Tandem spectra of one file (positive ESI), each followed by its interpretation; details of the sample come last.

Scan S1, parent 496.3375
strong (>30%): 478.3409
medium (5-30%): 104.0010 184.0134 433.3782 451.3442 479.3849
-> Ion formula probably C24H51NO7P+. Some main peaks are unassigned, so the spectrum may be mixed. Retention 21.3 min.

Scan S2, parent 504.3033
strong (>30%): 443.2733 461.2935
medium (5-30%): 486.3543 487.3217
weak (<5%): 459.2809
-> The ion is C23H48NNaO7P+. A better scan would help confirm this. Retention 21.4 min.

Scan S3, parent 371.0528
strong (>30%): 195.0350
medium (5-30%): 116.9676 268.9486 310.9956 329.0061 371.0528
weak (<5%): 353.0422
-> Likely metal adduct ion. Retention 21.5 min.

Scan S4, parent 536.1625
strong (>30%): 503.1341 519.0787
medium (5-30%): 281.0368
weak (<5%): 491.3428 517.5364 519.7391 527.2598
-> Likely siloxane background ion. A better scan would help confirm this. Retention 21.5 min.

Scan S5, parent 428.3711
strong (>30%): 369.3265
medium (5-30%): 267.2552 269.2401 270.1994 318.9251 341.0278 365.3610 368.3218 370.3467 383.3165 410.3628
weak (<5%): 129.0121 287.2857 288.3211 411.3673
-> Ion formula probably C25H50NO4+. Retention 21.7 min.

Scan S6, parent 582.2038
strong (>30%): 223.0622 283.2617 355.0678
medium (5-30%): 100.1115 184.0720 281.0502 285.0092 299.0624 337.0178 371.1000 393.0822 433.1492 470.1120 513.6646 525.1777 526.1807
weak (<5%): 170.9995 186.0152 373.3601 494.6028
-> Likely siloxane background ion. Retention 22.0 min.

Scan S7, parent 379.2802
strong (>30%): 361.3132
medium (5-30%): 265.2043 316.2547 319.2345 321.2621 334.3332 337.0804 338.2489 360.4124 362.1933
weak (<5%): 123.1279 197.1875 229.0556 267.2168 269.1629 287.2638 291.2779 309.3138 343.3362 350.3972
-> The ion is C21H40NaO4+. Another ion of the same compound would help confirm this. Some main peaks are unassigned, so the spectrum may be mixed. Retention 22.1 min.

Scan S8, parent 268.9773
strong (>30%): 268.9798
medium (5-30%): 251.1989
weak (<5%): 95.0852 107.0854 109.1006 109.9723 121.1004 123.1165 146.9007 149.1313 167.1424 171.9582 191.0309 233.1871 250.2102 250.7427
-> No confident match or formula. Retention 22.2 min.

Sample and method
Species: Mus musculus
Acquired on: LTQ Orbitrap Velos Pro
Preparation in this study: Lung homogenized in ammonium bicarbonate; MPLEx chloroform/methanol extraction, lipid (organic) phase analysed by LC-MS/MS on LTQ Orbitrap Velos Pro, positive mode.
Study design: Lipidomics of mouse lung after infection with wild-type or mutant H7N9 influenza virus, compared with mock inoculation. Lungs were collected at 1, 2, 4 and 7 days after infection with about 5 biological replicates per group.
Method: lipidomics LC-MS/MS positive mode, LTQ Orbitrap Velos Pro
Material: lung
Time: 2 days
Dataset: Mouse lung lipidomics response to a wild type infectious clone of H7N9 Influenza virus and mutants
